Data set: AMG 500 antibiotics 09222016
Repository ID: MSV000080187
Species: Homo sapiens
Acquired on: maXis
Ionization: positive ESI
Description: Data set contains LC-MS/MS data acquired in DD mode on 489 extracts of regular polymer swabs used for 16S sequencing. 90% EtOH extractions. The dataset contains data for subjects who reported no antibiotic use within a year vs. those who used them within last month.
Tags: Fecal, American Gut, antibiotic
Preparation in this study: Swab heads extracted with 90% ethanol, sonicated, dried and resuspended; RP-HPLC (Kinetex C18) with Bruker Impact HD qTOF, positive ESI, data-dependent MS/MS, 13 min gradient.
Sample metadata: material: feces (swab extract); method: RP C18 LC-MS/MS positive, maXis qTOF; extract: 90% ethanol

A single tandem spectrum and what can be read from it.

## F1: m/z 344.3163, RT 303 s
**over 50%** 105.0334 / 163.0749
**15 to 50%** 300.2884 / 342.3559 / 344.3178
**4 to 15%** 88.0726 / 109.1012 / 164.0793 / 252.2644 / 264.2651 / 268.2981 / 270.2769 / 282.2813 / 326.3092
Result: Best ion formula, uncertain: C20H42NO3+.
